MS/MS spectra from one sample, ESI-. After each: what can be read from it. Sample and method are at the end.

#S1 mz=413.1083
57.0342: 3; 59.0137: 21 C2H3O2-; 61.9883: 12; 71.0138: 22 C3H3O2-; 72.9928: 6 C2HO3-; 75.0086: 14 C2H3O3-; 85.0294: 25 C4H5O2-; 87.0086: 17 C3H3O3-; 89.0242: 7 C3H5O3-; 93.0344: 3; 95.0138: 5 C5H3O2-; 99.0086: 10 C4H3O3-; 103.0035: 3; 113.0244: 29 C5H5O3-; 117.0341: 4; 119.0501: 40 C8H7O-; 129.0194: 4 C5H5O4-; 134.0370: 3; 145.0294: 17 C9H5O2-; 163.0399: 40 C9H7O3-; 173.0450: 6; 191.0549: 4; 193.0509: 4 C10H9O4-; 237.0766: 3; 249.0611: 24; 267.0717: 100; 268.0759: 4; 413.1078: 47 precursor
-> Ion formula C18H21O11-; adduct and structure open. Confidence 1.00. Energy setting: 27.5.

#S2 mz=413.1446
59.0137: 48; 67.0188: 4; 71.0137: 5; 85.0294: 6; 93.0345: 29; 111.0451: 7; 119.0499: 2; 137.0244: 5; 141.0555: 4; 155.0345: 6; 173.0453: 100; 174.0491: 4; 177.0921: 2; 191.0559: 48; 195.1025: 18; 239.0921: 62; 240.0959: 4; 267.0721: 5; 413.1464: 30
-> Small ions: 111.0451 C6H7O2-, 93.0345 C6H5O-, 85.0294 C4H5O2-, 71.0137 C3H3O2-, 59.0137 C2H3O2-. Often a marker: 93.0345 (phenolate); isomers are possible. No formula scored well. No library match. Energy setting: 27.5.

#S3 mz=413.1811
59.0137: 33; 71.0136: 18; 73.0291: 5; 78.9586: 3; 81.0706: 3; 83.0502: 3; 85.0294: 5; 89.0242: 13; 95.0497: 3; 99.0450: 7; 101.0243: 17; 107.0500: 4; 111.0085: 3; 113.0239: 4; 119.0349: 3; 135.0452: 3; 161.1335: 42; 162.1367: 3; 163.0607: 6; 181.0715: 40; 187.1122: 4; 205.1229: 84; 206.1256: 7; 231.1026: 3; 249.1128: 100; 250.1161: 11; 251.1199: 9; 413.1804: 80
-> Ion C20H29O9-, likely [M-H]- of C20H30O9; structure open. Energy setting: 27.5.

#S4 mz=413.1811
59.0137: 22 C2H3O2-; 71.0138: 15 C3H3O2-; 73.0293: 4; 79.0553: 2; 81.0709: 3; 83.0138: 4; 83.0501: 2; 85.0294: 4 C4H5O2-; 89.0243: 14 C3H5O3-; 95.0502: 3; 96.9598: 4; 99.0450: 6 C5H7O2-; 101.0242: 19 C4H5O3-; 113.0241: 5 C5H5O3-; 119.0344: 4 C4H7O4-; 130.0872: 2; 135.0450: 3; 161.1335: 49 C12H17-; 162.1369: 5; 163.0607: 7 C6H11O5-; 181.0717: 50 C6H13O6-; 187.1124: 4 C13H15O-; 205.1230: 88 C13H17O2-; 206.1257: 5; 231.1022: 3; 249.1128: 100; 250.1160: 10; 413.1805: 86 precursor
-> Ion C20H29O9-, likely [M-H]- of C20H30O9; structure open. Confidence 0.95. Energy setting: 27.5.

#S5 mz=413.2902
59.0137: 100 C2H3O2-; 277.2154: 3
-> Ion C23H41O6-, likely [M-H]- of C23H42O6; structure open. Confidence 0.82. Energy setting: 27.5.

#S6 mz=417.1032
59.0137: 3; 71.0138: 3; 108.0216: 50 C6H4O2-•; 109.0296: 21 C6H5O2-; 152.0113: 96 C7H4O4-•; 153.0146: 5; 163.0402: 2; 241.0719: 3; 417.1031: 100 precursor
-> Tentatively O=C(O)c1cc(OC2OCC(O)C(O)C2OC2OCC(O)(CO)C2O)ccc1O or a related isomer (C17H22O12, [M-H]-). Class: Organooxygen compounds. Confidence 0.52. Energy setting: 27.5.
Structure candidates for C17H22O12 [M-H]-, most likely first: O=C(O)c1cc(OC2OCC(O)C(O)C2OC2OCC(O)(CO)C2O)ccc1O: 30%; not listed: 70%

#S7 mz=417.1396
59.0137: 31 C2H3O2-; 71.0137: 20 C3H3O2-; 72.9927: 2; 73.0292: 5 C3H5O2-; 85.0292: 6 C4H5O2-; 89.0243: 36 C3H5O3-; 99.0088: 8 C4H3O3-; 101.0242: 17 C4H5O3-; 108.0216: 48 C6H4O2-•; 109.0296: 21 C6H5O2-; 113.0241: 3; 119.0346: 3; 131.0347: 5 C5H7O4-; 149.0453: 23 C5H9O5-; 152.0113: 100 C7H4O4-•; 153.0167: 5; 163.0396: 3; 191.0557: 9 C7H11O6-; 192.0579: 2; 221.0657: 3
-> Ion formula probably C18H25O11-. Confidence 0.57. Energy setting: 27.5.

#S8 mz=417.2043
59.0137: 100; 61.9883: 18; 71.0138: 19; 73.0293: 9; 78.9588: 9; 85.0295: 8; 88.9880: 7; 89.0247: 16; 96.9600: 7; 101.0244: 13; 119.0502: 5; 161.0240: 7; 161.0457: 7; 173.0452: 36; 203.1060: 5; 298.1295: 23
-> Small ions: 101.0244 C4H5O3-, 89.0247 C3H5O3-, 85.0295 C4H5O2-, 73.0293 C3H5O2-, 71.0138 C3H3O2-, 59.0137 C2H3O2-. Often a marker: 89.0247 (lactate); isomers are possible. No formula scored well. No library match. Energy setting: 27.5.

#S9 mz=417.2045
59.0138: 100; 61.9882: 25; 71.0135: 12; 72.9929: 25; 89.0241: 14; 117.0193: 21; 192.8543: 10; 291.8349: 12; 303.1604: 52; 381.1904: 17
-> Small ions: 72.9929 C2HO3-, 71.0135 C3H3O2-, 59.0138 C2H3O2-. Ranked ion formulas (unconfirmed): C22H29N2O6- (score 0.18, explains 71%). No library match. Energy setting: 27.5.

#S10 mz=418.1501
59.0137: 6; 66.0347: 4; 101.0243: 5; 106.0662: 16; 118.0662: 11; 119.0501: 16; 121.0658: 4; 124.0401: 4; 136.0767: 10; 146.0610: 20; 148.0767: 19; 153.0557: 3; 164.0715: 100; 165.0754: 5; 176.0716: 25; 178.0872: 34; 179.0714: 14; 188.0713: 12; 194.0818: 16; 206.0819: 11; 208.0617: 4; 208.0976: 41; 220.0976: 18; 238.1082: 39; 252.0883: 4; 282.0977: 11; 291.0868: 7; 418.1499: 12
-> Small ions: 148.0767 C9H10NO-, 146.0610 C9H8NO-, 136.0767 C8H10NO-, 119.0501 C8H7O-, 118.0662 C8H8N-, 106.0662 C7H8N-, 101.0243 C4H5O3-, 59.0137 C2H3O2-. No formula scored well. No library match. Energy setting: 27.5.

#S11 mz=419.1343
59.0137: 55 C2H3O2-; 67.0188: 14 C4H3O-; 68.9981: 45 C3HO2-; 81.0346: 4; 85.0294: 23 C4H5O2-; 93.0347: 8 C6H5O-; 95.0138: 4; 99.0450: 8 C5H7O2-; 101.0243: 74 C4H5O3-; 107.0502: 4; 111.0087: 38 C5H3O3-; 111.0448: 5 C6H7O2-; 125.0241: 8 C6H5O3-; 127.0399: 49 C6H7O3-; 135.0451: 7 C8H7O2-; 137.0239: 4; 137.0606: 6 C8H9O2-; 139.0035: 18; 143.0346: 4; 153.0192: 10 C7H5O4-; 153.0556: 3; 171.0298: 14 C7H7O5-; 179.0349: 20 C9H7O4-; 257.0812: 5; 275.0927: 5 C15H15O5-; 291.0869: 100; 292.0906: 8; 317.1028: 13 C17H17O6-
-> Ion formula C21H23O9-; adduct and structure open. Confidence 0.94. Energy setting: 27.5.

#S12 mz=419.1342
59.0137: 57 C2H3O2-; 67.0189: 12 C4H3O-; 68.9981: 46 C3HO2-; 81.0345: 5 C5H5O-; 85.0295: 25 C4H5O2-; 93.0346: 10 C6H5O-; 99.0450: 6 C5H7O2-; 101.0243: 88 C4H5O3-; 107.0500: 4 C7H7O-; 109.0294: 3; 111.0087: 43 C5H3O3-; 111.0452: 7 C6H7O2-; 125.0246: 9 C6H5O3-; 127.0400: 58 C6H7O3-; 135.0450: 7 C8H7O2-; 137.0242: 4 C7H5O3-; 137.0607: 7 C8H9O2-; 139.0036: 23; 143.0352: 9 C6H7O4-; 153.0192: 11 C7H5O4-; 163.0397: 4; 171.0299: 17 C7H7O5-; 179.0349: 23 C9H7O4-; 257.0813: 6; 275.0919: 5; 291.0871: 100; 292.0907: 12; 317.1028: 16 C17H17O6-
-> Ion formula C21H23O9-; adduct and structure open. Confidence 0.94. Energy setting: 27.5.

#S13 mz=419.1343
59.0137: 71 C2H3O2-; 67.0188: 15 C4H3O-; 68.9981: 49 C3HO2-; 71.0136: 7 C3H3O2-; 85.0294: 28 C4H5O2-; 89.0242: 5 C3H5O3-; 93.0343: 9 C6H5O-; 99.0450: 7 C5H7O2-; 101.0244: 79 C4H5O3-; 111.0087: 41 C5H3O3-; 111.0450: 6 C6H7O2-; 125.0243: 11 C6H5O3-; 127.0400: 50 C6H7O3-; 135.0453: 11 C8H7O2-; 137.0241: 6 C7H5O3-; 137.0608: 9 C8H9O2-; 139.0037: 24; 143.0345: 5 C6H7O4-; 153.0195: 9 C7H5O4-; 161.0242: 10 C9H5O3-; 163.0398: 5 C9H7O3-; 171.0297: 11 C7H7O5-; 179.0347: 18 C9H7O4-; 257.0818: 6 C15H13O4-; 275.0919: 5; 291.0870: 100; 292.0911: 7; 317.1021: 14
-> Ion formula C21H23O9-; adduct and structure open. Confidence 0.94. Energy setting: 27.5.

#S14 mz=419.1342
59.0137: 51 C2H3O2-; 67.0188: 15 C4H3O-; 68.9981: 45 C3HO2-; 81.0345: 4; 85.0294: 25 C4H5O2-; 93.0346: 9 C6H5O-; 95.0138: 5 C5H3O2-; 99.0450: 7 C5H7O2-; 101.0243: 73 C4H5O3-; 111.0087: 37 C5H3O3-; 111.0450: 6 C6H7O2-; 125.0245: 7 C6H5O3-; 127.0400: 50 C6H7O3-; 135.0450: 10 C8H7O2-; 137.0243: 3; 137.0608: 7 C8H9O2-; 139.0034: 18; 143.0348: 4 C6H7O4-; 153.0190: 9 C7H5O4-; 161.0242: 3; 171.0297: 11 C7H7O5-; 179.0346: 20 C9H7O4-; 195.0658: 4 C10H11O4-; 257.0825: 6 C15H13O4-; 275.0931: 6 C15H15O5-; 291.0870: 100; 292.0899: 8; 317.1029: 12 C17H17O6-
-> Ion formula C21H23O9-; adduct and structure open. Confidence 0.94. Energy setting: 27.5.

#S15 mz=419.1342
59.0137: 68 C2H3O2-; 67.0188: 16 C4H3O-; 68.9981: 51 C3HO2-; 81.0345: 4 C5H5O-; 85.0294: 27 C4H5O2-; 93.0345: 10 C6H5O-; 95.0138: 5 C5H3O2-; 99.0451: 7 C5H7O2-; 101.0243: 80 C4H5O3-; 107.0502: 5 C7H7O-; 111.0087: 39 C5H3O3-; 111.0450: 6 C6H7O2-; 125.0243: 8 C6H5O3-; 127.0400: 50 C6H7O3-; 135.0450: 7 C8H7O2-; 137.0242: 4 C7H5O3-; 137.0607: 8 C8H9O2-; 139.0036: 18; 143.0349: 4 C6H7O4-; 153.0192: 9 C7H5O4-; 163.0399: 4 C9H7O3-; 171.0297: 13 C7H7O5-; 179.0348: 19 C9H7O4-; 257.0814: 6; 275.0919: 7; 291.0870: 100; 292.0907: 8; 317.1026: 14
-> Ion formula C21H23O9-; adduct and structure open. Confidence 0.94. Energy setting: 27.5.

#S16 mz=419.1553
59.0137: 100 C2H3O2-; 71.0138: 2; 89.0245: 2; 125.0247: 2; 134.0372: 28 C8H6O2-•; 149.0606: 60 C9H9O2-; 150.0638: 3; 164.0477: 2; 197.0816: 28 C10H13O4-
-> Ion C18H27O11-, likely [M+CH3COO]- of C16H24O9; structure open. Confidence 0.86. Energy setting: 27.5.
Structure candidates for C16H24O9 [M+CH3COO]-, most likely first: COc1cc(C(O)CCO)ccc1OC1OC(CO)C(O)C(O)C1O (in silico): 15%; not listed: 85%

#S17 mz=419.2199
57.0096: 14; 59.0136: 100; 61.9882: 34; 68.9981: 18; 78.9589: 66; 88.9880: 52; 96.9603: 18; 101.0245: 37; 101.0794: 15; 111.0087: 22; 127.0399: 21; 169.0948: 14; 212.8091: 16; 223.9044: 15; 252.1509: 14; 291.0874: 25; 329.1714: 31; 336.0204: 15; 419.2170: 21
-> Small ions: 127.0399 C6H7O3-, 111.0087 C5H3O3-, 101.0245 C4H5O3-, 59.0136 C2H3O2-. No formula scored well. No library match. Energy setting: 27.5.

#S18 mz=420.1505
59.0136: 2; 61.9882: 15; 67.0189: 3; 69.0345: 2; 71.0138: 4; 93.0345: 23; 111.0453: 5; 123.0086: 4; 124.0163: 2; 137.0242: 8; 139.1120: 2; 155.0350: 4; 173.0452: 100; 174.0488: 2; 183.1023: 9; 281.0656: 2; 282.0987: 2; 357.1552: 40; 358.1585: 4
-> Small ions: 111.0453 C6H7O2-, 93.0345 C6H5O-. Often a marker: 93.0345 (phenolate); isomers are possible. No formula scored well. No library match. Energy setting: 27.5.

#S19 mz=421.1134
59.0137: 32 C2H3O2-; 69.0344: 86 C4H5O-; 81.0344: 4; 85.0294: 7 C4H5O2-; 91.0554: 3; 93.0344: 15 C6H5O-; 95.0136: 6 C5H3O2-; 95.0501: 10 C6H7O-; 107.0502: 58 C7H7O-; 109.0295: 5 C6H5O2-; 109.0656: 7 C7H9O-; 111.0452: 5 C6H7O2-; 113.0243: 7 C5H5O3-; 119.0501: 39 C8H7O-; 121.0293: 9 C7H5O2-; 127.0398: 6 C6H7O3-; 135.0449: 5 C8H7O2-; 137.0247: 6 C7H5O3-; 137.0606: 100 C8H9O2-; 138.0643: 3; 139.0033: 5; 153.0559: 6 C8H9O3-; 163.0398: 11 C9H7O3-; 181.0504: 49 C9H9O4-; 249.0760: 9; 293.0665: 4 C14H13O7-; 299.0921: 16; 317.1026: 27
-> Ion C20H21O10-, likely [M-H]- of C20H22O10; structure open. Confidence 0.76. Energy setting: 27.5.

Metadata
Source given for the study: Osmanthus fragrans
MS platform: Q Exactive
Title: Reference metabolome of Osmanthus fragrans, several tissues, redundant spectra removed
